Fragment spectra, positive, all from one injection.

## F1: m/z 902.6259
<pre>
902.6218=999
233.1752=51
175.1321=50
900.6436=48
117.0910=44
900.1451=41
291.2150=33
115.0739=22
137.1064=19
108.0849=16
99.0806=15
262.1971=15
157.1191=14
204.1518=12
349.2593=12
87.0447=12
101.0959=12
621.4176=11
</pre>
Fragments with one fitting formula: 137.1064 C8H13N2+, 117.0910 C6H13O2+, 101.0959 C6H13O+, 99.0806 C6H11O+. Retention time: 8.9 min.

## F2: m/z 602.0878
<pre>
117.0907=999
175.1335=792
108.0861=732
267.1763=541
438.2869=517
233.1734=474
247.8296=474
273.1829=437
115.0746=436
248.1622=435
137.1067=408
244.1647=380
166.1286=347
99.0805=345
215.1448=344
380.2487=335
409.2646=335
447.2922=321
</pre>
Fragments with one fitting formula: 137.1067 C8H13N2+, 117.0907 C6H13O2+, 99.0805 C6H11O+. Retention time: 9.0 min.

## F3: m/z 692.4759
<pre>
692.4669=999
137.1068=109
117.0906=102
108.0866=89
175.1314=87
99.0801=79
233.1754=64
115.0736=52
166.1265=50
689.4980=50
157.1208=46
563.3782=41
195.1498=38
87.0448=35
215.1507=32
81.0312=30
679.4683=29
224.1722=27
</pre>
Fragments with one fitting formula: 137.1068 C8H13N2+, 117.0906 C6H13O2+, 99.0801 C6H11O+. Retention time: 9.1 min.

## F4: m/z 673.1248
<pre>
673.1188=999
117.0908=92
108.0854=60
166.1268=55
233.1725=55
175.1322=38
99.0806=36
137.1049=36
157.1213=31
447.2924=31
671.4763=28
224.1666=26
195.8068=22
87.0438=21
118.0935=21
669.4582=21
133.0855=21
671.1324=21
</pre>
Fragments with one fitting formula: 133.0855 C6H13O3+, 117.0908 C6H13O2+, 99.0806 C6H11O+, 87.0438 C4H7O2+. Retention time: 8.9 min.

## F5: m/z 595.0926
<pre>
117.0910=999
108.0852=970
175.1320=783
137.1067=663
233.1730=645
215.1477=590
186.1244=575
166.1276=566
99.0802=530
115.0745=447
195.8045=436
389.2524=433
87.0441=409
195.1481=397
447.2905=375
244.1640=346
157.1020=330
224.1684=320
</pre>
Fragments with one fitting formula: 137.1067 C8H13N2+, 117.0910 C6H13O2+, 99.0802 C6H11O+, 87.0441 C4H7O2+. Retention time: 9.0 min.

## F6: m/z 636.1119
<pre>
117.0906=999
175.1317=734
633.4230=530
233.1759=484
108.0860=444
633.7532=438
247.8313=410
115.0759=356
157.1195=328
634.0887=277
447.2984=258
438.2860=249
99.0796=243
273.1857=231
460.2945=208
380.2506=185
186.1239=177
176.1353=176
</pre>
Fragments with one fitting formula: 117.0906 C6H13O2+. Retention time: 9.0 min.

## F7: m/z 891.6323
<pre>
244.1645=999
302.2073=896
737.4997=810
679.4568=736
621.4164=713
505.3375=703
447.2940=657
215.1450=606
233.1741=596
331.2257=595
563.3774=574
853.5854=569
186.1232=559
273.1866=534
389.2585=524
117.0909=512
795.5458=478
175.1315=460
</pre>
Fragments with one fitting formula: 117.0909 C6H13O2+. Retention time: 8.9 min.

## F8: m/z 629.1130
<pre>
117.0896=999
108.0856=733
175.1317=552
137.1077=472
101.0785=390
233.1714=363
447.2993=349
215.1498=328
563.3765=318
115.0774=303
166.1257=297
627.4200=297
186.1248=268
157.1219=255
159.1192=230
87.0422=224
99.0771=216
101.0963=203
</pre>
Fragments with one fitting formula: 157.1219 C9H17O2+, 137.1077 C8H13N2+, 101.0963 C6H13O+. Retention time: 9.0 min.

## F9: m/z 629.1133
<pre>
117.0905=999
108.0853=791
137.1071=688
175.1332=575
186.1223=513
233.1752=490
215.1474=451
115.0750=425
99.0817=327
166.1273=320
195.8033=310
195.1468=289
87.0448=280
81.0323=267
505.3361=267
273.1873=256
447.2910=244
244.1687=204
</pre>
Fragments with one fitting formula: 137.1071 C8H13N2+, 115.0750 C6H11O2+. Retention time: 9.1 min.

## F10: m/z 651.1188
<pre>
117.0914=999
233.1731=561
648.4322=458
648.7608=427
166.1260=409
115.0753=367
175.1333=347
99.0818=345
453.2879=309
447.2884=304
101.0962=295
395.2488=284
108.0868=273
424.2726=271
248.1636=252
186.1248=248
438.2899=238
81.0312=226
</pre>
Fragments with one fitting formula: 117.0914 C6H13O2+, 115.0753 C6H11O2+, 101.0962 C6H13O+. Retention time: 9.0 min.

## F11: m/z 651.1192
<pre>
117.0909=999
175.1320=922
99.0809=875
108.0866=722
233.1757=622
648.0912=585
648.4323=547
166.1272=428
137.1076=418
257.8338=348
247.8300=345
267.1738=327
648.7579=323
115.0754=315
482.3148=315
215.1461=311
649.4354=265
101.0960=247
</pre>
Fragments with one fitting formula: 137.1076 C8H13N2+, 117.0909 C6H13O2+, 115.0754 C6H11O2+, 101.0960 C6H13O+, 99.0809 C6H11O+. Retention time: 9.0 min.

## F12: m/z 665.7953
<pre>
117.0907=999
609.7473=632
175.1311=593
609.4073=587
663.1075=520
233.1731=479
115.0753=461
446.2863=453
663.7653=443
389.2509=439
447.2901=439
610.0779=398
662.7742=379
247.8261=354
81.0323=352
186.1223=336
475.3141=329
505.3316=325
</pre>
Fragments with one fitting formula: 117.0907 C6H13O2+, 115.0753 C6H11O2+. Retention time: 9.0 min.

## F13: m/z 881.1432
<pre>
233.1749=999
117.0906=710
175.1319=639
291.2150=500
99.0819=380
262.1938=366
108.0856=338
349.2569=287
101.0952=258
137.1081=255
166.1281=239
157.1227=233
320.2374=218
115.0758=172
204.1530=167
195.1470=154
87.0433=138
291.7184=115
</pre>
Fragments with one fitting formula: 157.1227 C9H17O2+, 117.0906 C6H13O2+, 115.0758 C6H11O2+, 87.0433 C4H7O2+. Retention time: 9.0 min.

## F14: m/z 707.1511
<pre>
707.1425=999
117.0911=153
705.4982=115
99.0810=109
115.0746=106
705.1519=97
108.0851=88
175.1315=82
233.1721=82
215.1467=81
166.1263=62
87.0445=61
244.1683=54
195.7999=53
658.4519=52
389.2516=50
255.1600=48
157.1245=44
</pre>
Fragments with one fitting formula: 117.0911 C6H13O2+, 87.0445 C4H7O2+. Retention time: 9.0 min.

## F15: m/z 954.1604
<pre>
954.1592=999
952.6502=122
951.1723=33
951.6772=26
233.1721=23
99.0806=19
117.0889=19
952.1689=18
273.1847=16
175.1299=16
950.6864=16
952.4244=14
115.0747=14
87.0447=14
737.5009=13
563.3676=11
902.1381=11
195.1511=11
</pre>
Fragments with one fitting formula: 99.0806 C6H11O+. Retention time: 9.1 min.

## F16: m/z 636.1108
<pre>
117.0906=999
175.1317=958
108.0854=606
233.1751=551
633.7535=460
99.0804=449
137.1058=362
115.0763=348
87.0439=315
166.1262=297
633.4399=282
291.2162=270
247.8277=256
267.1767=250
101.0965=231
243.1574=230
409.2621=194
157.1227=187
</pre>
Fragments with one fitting formula: 157.1227 C9H17O2+, 117.0906 C6H13O2+, 101.0965 C6H13O+, 99.0804 C6H11O+, 87.0439 C4H7O2+. Retention time: 9.0 min.

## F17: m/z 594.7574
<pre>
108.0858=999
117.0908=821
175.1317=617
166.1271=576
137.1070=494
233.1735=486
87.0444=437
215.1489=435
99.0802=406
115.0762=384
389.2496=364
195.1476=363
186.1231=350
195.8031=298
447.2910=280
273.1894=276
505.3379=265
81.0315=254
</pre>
Fragments with one fitting formula: 137.1070 C8H13N2+, 117.0908 C6H13O2+, 99.0802 C6H11O+, 87.0444 C4H7O2+. Retention time: 9.0 min.

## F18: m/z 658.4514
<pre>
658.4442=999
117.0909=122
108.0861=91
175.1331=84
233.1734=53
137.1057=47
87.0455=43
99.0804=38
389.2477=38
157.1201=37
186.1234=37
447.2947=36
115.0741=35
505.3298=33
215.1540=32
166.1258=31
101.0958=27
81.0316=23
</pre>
Fragments with one fitting formula: 117.0909 C6H13O2+, 101.0958 C6H13O+, 99.0804 C6H11O+. Retention time: 9.0 min.

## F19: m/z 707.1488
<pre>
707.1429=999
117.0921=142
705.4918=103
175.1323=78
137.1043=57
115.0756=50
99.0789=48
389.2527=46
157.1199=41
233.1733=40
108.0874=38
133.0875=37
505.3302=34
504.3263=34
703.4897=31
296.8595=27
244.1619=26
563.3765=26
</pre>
Fragments with one fitting formula: 115.0756 C6H11O2+. Retention time: 9.1 min.

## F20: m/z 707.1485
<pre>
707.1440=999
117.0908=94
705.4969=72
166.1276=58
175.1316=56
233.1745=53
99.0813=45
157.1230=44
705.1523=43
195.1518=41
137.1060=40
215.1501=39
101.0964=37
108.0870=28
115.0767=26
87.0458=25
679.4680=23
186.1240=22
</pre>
Fragments with one fitting formula: 117.0908 C6H13O2+, 101.0964 C6H13O+. Retention time: 9.1 min.

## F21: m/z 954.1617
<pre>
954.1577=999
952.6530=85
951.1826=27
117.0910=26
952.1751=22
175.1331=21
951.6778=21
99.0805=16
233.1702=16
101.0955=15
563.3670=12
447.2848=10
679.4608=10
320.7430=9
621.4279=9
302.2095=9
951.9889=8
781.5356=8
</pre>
Fragments with one fitting formula: 117.0910 C6H13O2+, 99.0805 C6H11O+. Retention time: 9.1 min.

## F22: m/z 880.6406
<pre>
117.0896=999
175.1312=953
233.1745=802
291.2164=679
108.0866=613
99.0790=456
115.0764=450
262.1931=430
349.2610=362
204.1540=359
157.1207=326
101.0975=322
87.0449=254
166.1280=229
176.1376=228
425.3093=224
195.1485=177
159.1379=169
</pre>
Fragments with one fitting formula: 159.1379 C9H19O2+. Retention time: 9.0 min.

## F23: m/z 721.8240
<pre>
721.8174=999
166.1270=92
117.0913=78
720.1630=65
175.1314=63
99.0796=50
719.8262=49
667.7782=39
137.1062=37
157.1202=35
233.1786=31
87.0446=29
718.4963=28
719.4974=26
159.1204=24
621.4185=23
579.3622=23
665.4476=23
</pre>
Fragments with one fitting formula: 117.0913 C6H13O2+, 87.0446 C4H7O2+. Retention time: 9.0 min.

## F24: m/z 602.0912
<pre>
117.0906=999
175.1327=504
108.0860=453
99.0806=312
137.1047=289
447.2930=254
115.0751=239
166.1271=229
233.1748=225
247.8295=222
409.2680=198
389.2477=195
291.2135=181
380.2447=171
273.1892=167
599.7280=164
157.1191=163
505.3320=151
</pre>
Fragments with one fitting formula: 117.0906 C6H13O2+, 115.0751 C6H11O2+, 99.0806 C6H11O+. Retention time: 8.9 min.

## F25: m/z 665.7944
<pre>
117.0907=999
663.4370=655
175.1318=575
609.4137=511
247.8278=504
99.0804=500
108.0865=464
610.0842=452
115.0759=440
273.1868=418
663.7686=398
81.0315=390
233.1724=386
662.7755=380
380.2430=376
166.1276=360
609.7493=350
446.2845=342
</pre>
Fragments with one fitting formula: 117.0907 C6H13O2+, 99.0804 C6H11O+. Retention time: 9.0 min.
